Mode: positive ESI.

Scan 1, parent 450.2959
{"ions": [[93.063, 61], [173.017, 52], [183.046, 64], [213.208, 88], [216.063, 101, "C5H15NO6P+"], [245.045, 64], [278.287, 92], [282.278, 234, "C18H36NO+"], [296.300, 116], [313.275, 999, "C19H37O3+"], [393.242, 145, "C19H38O6P+"], [421.467, 53], [436.284, 200, "C21H43NO6P+"], [450.300, 377, "precursor"]]}
Interpretation: A weak lead: LPE O-17:2, C22H44NO6P, [M+H]+. This scan alone may not settle the call. Confidence 0.58. Observed at 359 s.

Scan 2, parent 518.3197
{"ions": [[86.096, 59, "C5H12N+"], [104.107, 464, "C5H14NO+"], [146.981, 151, "C2H5NaO4P+"], [184.074, 286], [242.280, 76], [313.278, 176], [314.278, 57], [459.249, 842, "C21H41NaO7P+"], [460.257, 150], [486.292, 67, "C23H46NNaO6P+"], [515.314, 349], [515.816, 131], [516.329, 174], [518.320, 999, "precursor"]]}
Interpretation: Likely the lipid LPC 16:0 (C24H50NO7P, [M+Na]+). Confidence 0.88. Observed at 366 s.

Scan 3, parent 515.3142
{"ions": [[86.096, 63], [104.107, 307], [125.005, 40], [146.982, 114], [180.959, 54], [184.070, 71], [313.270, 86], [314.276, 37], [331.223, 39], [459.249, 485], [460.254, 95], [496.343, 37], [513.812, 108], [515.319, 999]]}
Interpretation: Neutral losses: C4H8 to 459.249. By mass alone: 104.107 C5H14NO+, 86.096 C5H12N+. Formula: undetermined. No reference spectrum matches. Observed at 367 s.

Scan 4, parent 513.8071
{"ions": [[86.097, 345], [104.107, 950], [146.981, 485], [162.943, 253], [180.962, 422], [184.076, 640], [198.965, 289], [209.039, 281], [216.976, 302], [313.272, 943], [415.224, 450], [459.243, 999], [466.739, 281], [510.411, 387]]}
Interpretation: By mass alone: 104.107 C5H14NO+, 86.097 C5H12N+. Formula: undetermined. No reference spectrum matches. Observed at 370 s.

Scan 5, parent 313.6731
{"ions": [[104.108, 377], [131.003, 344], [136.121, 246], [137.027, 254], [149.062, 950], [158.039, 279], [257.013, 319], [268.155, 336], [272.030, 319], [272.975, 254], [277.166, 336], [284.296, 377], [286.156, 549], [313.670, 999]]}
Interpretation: By mass alone: 104.108 C5H14NO+. Formula: undetermined. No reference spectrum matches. Observed at 371 s.

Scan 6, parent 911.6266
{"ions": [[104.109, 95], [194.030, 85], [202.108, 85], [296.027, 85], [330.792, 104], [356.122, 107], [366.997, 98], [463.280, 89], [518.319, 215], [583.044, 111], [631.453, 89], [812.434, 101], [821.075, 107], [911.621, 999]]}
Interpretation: Best ion formula, uncertain: C45H92NaO16+. Another ion of the same compound would help confirm this. Observed at 371 s.

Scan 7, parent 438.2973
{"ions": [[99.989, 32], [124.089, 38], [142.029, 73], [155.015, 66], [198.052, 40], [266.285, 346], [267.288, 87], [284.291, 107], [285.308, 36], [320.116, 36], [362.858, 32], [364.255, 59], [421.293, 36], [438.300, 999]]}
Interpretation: A weak lead: LPE O-16:1, C21H44NO6P, [M+H]+. Observed at 372 s.

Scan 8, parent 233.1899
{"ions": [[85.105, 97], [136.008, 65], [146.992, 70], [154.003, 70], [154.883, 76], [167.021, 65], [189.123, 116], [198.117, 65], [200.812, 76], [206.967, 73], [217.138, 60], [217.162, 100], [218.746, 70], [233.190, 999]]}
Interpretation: Best ion formula, uncertain: C16H25O+. This scan alone may not settle the call. Observed at 377 s.

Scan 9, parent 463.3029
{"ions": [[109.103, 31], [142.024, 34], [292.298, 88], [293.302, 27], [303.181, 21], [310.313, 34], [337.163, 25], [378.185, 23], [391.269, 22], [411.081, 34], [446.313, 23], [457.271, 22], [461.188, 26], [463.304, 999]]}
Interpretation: Formula: undetermined. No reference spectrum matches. Observed at 378 s.

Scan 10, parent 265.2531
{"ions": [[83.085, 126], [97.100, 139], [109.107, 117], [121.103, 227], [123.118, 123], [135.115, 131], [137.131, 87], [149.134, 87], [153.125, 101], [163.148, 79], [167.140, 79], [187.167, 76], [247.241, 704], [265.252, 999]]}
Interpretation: Composition C18H33O+; not identified further. Observed at 380 s.

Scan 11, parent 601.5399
{"ions": [[129.089, 63], [153.131, 80], [167.145, 129], [181.033, 68], [185.157, 78], [209.187, 82], [247.237, 178], [257.195, 63], [265.251, 202, "C18H33O+"], [283.263, 999, "C18H35O2+"], [284.269, 197], [285.272, 70], [339.291, 169], [341.302, 70]]}
Interpretation: Best ion formula, uncertain: C36H73O6+. Confidence 0.87. Observed at 381 s.

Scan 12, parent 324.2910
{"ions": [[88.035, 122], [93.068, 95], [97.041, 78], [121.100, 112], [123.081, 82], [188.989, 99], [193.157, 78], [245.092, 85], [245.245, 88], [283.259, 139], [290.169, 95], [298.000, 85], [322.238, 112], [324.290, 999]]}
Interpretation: Composition C20H38NO2+; not identified further. This scan alone may not settle the call. Observed at 382 s.

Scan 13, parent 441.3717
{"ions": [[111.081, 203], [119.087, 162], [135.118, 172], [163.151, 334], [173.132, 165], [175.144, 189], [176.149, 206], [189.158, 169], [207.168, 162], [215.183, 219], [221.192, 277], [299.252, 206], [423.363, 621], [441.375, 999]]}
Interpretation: Best ion formula, uncertain: C30H49O2+. Much of the strong signal is not assigned to this ion. Observed at 389 s.

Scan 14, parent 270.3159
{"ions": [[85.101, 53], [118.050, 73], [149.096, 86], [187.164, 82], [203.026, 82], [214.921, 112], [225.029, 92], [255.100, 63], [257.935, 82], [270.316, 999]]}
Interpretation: Best ion formula, uncertain: C18H40N+. Observed at 390 s.

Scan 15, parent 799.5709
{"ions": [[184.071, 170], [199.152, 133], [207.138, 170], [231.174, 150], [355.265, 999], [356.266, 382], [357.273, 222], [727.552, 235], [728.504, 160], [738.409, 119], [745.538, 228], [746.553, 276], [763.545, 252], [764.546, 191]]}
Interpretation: Best ion formula, uncertain: C48H79O9+. This scan alone may not settle the call. Observed at 393 s.

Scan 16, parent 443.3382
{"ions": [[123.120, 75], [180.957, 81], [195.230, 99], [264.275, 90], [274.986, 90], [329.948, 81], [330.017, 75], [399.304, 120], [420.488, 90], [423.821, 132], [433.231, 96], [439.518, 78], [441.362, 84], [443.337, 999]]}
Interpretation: Best ion formula, uncertain: C23H48NaO6+. Another ion of the same compound would help confirm this. Observed at 395 s.

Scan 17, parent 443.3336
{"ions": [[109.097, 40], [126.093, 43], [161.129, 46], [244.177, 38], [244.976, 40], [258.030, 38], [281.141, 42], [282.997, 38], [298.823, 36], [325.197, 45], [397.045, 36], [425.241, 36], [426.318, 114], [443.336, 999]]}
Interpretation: Best ion formula, uncertain: C23H48NaO6+. Another ion of the same compound would help confirm this. Observed at 398 s.

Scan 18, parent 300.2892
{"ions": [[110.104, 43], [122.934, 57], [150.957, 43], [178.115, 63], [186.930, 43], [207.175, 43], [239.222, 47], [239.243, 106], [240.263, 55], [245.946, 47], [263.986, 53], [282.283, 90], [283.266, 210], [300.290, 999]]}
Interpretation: Composition C18H38NO2+; not identified further. Observed at 398 s.

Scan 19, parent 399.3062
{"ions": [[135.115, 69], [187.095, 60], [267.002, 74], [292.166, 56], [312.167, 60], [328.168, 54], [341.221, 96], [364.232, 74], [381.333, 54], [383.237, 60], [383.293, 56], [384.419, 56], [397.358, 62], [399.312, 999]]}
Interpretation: Best ion formula, uncertain: C21H44NaO5+. Another ion of the same compound would help confirm this. Observed at 398 s.

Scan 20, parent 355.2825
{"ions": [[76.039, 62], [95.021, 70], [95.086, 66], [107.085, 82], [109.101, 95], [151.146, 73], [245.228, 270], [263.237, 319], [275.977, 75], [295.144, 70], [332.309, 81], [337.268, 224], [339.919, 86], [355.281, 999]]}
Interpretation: Likely the lipid MG 18:2 (C21H38O4, [M+H]+). Observed at 399 s.

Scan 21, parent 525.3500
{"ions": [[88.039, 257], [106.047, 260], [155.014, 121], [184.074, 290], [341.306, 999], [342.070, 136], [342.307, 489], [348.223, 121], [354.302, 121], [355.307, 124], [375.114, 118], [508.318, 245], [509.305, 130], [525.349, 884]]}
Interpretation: By mass alone: 88.039 C3H6NO2+. Formula: undetermined. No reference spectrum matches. Observed at 399 s.

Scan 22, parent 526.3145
{"ions": [[106.051, 161, "C3H8NO3+"], [155.013, 80], [173.019, 150], [184.073, 986, "C5H15NO4P+"], [339.293, 98], [341.306, 999, "C21H41O3+"], [342.307, 143], [354.307, 176], [421.271, 206, "C21H42O6P+"], [422.275, 103], [508.311, 101], [524.293, 96], [524.372, 523], [526.311, 159, "precursor"]]}
Interpretation: A weak lead: LPS 18:0, C24H48NO9P, [M+H]+. Confidence 0.54. Observed at 403 s.

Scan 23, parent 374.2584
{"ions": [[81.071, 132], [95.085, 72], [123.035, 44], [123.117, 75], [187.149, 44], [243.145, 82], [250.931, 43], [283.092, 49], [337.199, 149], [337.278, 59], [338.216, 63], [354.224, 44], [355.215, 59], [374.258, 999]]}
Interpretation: By mass alone: 123.117 C9H15+, 95.085 C7H11+, 81.071 C6H9+. Formula: undetermined. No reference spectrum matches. Observed at 405 s.

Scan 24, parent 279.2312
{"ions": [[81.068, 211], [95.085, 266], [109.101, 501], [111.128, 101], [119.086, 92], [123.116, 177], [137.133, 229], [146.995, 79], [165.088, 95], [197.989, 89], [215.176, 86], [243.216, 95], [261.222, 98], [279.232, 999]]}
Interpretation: Composition C18H31O2+; not identified further. Observed at 407 s.

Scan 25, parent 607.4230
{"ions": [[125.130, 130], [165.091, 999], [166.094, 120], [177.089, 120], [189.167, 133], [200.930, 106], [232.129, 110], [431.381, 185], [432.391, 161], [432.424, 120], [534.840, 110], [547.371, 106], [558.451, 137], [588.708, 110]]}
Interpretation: Best ion formula, uncertain: C35H59O8+. Much of the strong signal is not assigned to this ion. Observed at 413 s.

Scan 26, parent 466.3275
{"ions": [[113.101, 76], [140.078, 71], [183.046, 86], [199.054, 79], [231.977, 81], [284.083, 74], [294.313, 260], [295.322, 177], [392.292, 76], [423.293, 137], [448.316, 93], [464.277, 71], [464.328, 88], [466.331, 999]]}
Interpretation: Composition C23H49NO6P+; not identified further. This scan alone may not settle the call. Observed at 414 s.

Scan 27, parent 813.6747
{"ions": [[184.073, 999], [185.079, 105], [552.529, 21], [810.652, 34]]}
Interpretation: A weak lead: SM 42:3;O2, C47H91N2O6P, [M+H]+. The selected precursor is its M+2 isotope peak. Confidence 0.56. Observed at 414 s.

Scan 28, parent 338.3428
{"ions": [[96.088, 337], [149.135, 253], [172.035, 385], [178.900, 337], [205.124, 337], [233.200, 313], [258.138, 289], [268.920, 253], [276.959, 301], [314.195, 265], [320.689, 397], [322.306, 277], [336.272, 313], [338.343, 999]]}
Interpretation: Best ion formula, uncertain: C22H44NO+. This scan alone may not settle the call. Observed at 419 s.

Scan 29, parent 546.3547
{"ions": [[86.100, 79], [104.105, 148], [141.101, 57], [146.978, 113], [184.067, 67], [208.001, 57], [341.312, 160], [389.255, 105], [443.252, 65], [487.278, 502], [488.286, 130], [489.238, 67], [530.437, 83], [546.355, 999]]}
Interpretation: A weak lead: LPC 18:0, C26H54NO7P, [M+Na]+. Observed at 420 s.

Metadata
Organism or sample type: Homo sapiens
Mass spectrometer: impact
Material: feces
Extract: ethanol-water (9:1)
Time: day 24
Clinical group: healthy
Method: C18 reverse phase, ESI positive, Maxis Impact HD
Project: Malawi Legume Study
